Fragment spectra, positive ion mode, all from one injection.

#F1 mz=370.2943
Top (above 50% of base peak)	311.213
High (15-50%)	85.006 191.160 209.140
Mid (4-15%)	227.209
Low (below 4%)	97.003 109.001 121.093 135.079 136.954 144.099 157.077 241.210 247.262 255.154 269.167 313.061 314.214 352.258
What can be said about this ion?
Tentative composition C21H40NO4+. This scan alone may not settle the call. Much of the strong signal is not assigned to this ion. RT 5.0 min.

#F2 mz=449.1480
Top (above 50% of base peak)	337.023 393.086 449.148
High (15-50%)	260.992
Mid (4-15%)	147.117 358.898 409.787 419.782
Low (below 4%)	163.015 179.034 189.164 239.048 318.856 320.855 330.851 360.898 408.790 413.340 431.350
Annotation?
Mass differences fit C4H8 to 393.086. Small ions: 147.117 C11H15+. Ranked ion formulas (unconfirmed): C20H25N4O6S+ 0.29. RT 5.1 min.

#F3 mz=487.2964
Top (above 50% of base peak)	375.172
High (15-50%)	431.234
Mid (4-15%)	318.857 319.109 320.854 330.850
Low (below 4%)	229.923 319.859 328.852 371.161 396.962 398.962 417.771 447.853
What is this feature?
C29H44O4P+; most likely C29H43O4P as [M+H]+. No structure assigned. Likely class: Organic phosphoric acids and derivatives. This scan alone may not settle the call. RT 5.1 min.
Possible structures for C29H43O4P [M+H]+ (probability): CC(C)(C)c1cc2c(c(C(C)(C)C)c1)OP(=O)(O)Oc1c(cc(C(C)(C)C)cc1C(C)(C)C)C2: 43%; CC(C)(C)c1ccc2c(C(C)(C)C)c1Cc1c(C(C)(C)C)ccc(c1C(C)(C)C)OP(=O)(O)O2: 3%; COP1(=O)Oc2c(cc(C(C)(C)C)cc2C(C)(C)C)-c2cc(C(C)(C)C)cc(C(C)(C)C)c2O1: 3%; CC(C)(C)c1cc2c(c(C(C)(C)C)c1)Cc1c(cc(C(C)(C)C)cc1C(C)(C)C)OP(=O)(O)O2: 3%; something else: 48%
Assigned peaks: 431.234 C25H36O4P+ (C4H8 lost); 375.172 C21H28O4P+; 319.109 C17H20O4P+

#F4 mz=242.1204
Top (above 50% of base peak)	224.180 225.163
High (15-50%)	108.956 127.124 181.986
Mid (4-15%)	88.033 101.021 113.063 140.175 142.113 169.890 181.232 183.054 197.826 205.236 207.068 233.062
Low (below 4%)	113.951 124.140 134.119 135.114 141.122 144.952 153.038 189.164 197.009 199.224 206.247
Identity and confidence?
Tentative composition C12H20NO2S+. This scan alone may not settle the call. Much of the strong signal is not assigned to this ion. RT 5.2 min.

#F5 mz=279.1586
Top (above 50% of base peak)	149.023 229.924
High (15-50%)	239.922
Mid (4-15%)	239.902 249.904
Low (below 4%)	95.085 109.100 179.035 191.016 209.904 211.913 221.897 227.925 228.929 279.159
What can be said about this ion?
[M+H]+ of C16H22O4; a weak lead is Dibutyl phthalate, CCCCOC(=O)c1ccccc1C(=O)OCCCC or something close to it. RT 5.2 min.
Possible structures for C16H22O4 [M+H]+ (probability): Dibutyl phthalate, CCCCOC(=O)c1ccccc1C(=O)OCCCC: 62%; something else: 38%
Assigned peaks: 279.159 precursor; 149.023 C8H5O3+

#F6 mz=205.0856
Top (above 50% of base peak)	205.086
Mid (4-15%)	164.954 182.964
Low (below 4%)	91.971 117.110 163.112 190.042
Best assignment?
Tentative composition C12H13O3+. This scan alone may not settle the call. RT 5.3 min.

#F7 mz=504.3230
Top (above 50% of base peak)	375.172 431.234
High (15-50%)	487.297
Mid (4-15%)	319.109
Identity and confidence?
Tentative composition C29H47NO4P+. RT 5.5 min.
Possible structures for C29H43O4P [M+NH4]+ (probability): CC(C)(C)c1cc2c(c(C(C)(C)C)c1)OP(=O)(O)Oc1c(cc(C(C)(C)C)cc1C(C)(C)C)C2: 47%; something else: 53%
Assigned peaks: 487.297 C29H44O4P+ (NH3 lost); 431.234 C25H36O4P+ (C4H11N lost); 375.172 C21H28O4P+; 319.109 C17H20O4P+

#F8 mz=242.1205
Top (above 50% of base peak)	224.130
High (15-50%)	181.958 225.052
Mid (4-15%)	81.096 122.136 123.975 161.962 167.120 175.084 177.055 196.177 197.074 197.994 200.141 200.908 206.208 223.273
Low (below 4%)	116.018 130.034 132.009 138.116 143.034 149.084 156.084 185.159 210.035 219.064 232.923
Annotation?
Tentative composition C12H20NO2S+. This scan alone may not settle the call. Much of the strong signal is not assigned to this ion. RT 5.6 min.

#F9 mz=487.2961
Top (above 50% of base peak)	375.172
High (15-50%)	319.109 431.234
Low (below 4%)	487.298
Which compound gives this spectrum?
[M+H]+ of C29H43O4P; best candidate, uncertain: CC(C)(C)c1cc2c(c(C(C)(C)C)c1)OP(=O)(O)Oc1c(cc(C(C)(C)C)cc1C(C)(C)C)C2. Likely class: Organic phosphoric acids and derivatives. RT 5.9 min.
Possible structures for C29H43O4P [M+H]+ (probability): CC(C)(C)c1cc2c(c(C(C)(C)C)c1)OP(=O)(O)Oc1c(cc(C(C)(C)C)cc1C(C)(C)C)C2: 53%; CC(C)(C)c1ccc2c(C(C)(C)C)c1Cc1c(C(C)(C)C)ccc(c1C(C)(C)C)OP(=O)(O)O2: 4%; COP1(=O)Oc2c(cc(C(C)(C)C)cc2C(C)(C)C)-c2cc(C(C)(C)C)cc(C(C)(C)C)c2O1: 4%; CC(C)(C)c1cc2c(c(C(C)(C)C)c1)Cc1c(cc(C(C)(C)C)cc1C(C)(C)C)OP(=O)(O)O2: 4%; something else: 35%
Assigned peaks: 487.298 precursor; 431.234 C25H36O4P+ (C4H8 lost); 375.172 C21H28O4P+; 319.109 C17H20O4P+

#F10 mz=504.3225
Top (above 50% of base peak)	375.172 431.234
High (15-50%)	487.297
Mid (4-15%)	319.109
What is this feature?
Tentative composition C29H47NO4P+. RT 6.0 min.
Possible structures for C29H43O4P [M+NH4]+ (probability): CC(C)(C)c1cc2c(c(C(C)(C)C)c1)OP(=O)(O)Oc1c(cc(C(C)(C)C)cc1C(C)(C)C)C2: 47%; something else: 53%
Assigned peaks: 487.297 C29H44O4P+ (NH3 lost); 431.234 C25H36O4P+ (C4H11N lost); 375.172 C21H28O4P+; 319.109 C17H20O4P+

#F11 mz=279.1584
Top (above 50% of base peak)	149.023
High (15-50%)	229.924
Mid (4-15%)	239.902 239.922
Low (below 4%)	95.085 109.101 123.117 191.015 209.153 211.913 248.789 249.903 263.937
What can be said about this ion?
[M+H]+ of C16H22O4; a weak lead is Dibutyl phthalate, CCCCOC(=O)c1ccccc1C(=O)OCCCC or something close to it. RT 6.1 min.
Possible structures for C16H22O4 [M+H]+ (probability): Dibutyl phthalate, CCCCOC(=O)c1ccccc1C(=O)OCCCC: 60%; something else: 40%
Assigned peaks: 149.023 C8H5O3+

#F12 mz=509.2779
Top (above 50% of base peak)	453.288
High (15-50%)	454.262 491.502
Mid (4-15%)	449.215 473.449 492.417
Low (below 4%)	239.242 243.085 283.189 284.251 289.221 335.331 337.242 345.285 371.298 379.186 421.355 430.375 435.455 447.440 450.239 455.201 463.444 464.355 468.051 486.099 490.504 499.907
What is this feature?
C29H43NaO4P+; most likely C29H43O4P as [M+Na]+. No structure assigned. Likely class: Organic phosphoric acids and derivatives. Another ion of the same compound would help confirm this. RT 6.1 min.

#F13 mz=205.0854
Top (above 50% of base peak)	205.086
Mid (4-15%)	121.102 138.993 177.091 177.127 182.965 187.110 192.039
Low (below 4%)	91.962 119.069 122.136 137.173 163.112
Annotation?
Tentative composition C12H13O3+. This scan alone may not settle the call. RT 6.1 min.

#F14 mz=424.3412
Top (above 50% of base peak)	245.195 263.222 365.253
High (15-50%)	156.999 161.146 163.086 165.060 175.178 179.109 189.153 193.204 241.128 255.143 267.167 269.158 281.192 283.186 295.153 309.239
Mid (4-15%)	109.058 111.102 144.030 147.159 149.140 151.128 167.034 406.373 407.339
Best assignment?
Tentative composition C25H46NO4+. This scan alone may not settle the call. Much of the strong signal is not assigned to this ion. RT 6.6 min.

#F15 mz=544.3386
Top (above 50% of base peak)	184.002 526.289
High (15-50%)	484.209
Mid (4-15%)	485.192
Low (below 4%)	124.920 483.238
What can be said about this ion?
Tentative composition C28H51NO7P+. This scan alone may not settle the call. Much of the strong signal is not assigned to this ion. RT 6.6 min.

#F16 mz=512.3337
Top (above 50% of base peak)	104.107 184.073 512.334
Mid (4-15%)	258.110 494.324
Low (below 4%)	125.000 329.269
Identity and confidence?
Tentatively the lipid LPC 16:0;O (C24H50NO8P, [M+H]+). RT 6.6 min.
Assigned peaks: 512.334 precursor; 494.324 C24H49NO7P+ (H2O lost); 258.110 C8H21NO6P+; 184.073 C5H15NO4P+; 104.107 C5H14NO+

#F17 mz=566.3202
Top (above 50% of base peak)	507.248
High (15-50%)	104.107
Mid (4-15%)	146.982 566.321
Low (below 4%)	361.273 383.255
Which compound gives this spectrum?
Probably LPC 20:4, C28H50NO7P, as [M+Na]+. RT 6.7 min.
Assigned peaks: 566.321 precursor; 507.248 C25H41NaO7P+ (C3H9N lost); 146.982 C2H5NaO4P+; 104.107 C5H14NO+

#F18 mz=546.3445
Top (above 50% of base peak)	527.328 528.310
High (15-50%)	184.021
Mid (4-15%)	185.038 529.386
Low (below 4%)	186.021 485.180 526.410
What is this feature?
Ranked ion formulas (unconfirmed): C28H52NO7S+ 0.16. RT 6.7 min.

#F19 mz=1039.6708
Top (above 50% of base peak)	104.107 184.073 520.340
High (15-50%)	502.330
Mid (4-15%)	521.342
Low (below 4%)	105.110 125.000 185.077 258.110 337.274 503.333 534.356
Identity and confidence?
Tentative composition C52H101N2O14P2+. RT 6.8 min.
Assigned peaks: 184.073 C5H15NO4P+; 104.107 C5H14NO+

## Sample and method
Organism or sample type: Homo sapiens
Mass spectrometer: LTQ Velos ETD
Sample: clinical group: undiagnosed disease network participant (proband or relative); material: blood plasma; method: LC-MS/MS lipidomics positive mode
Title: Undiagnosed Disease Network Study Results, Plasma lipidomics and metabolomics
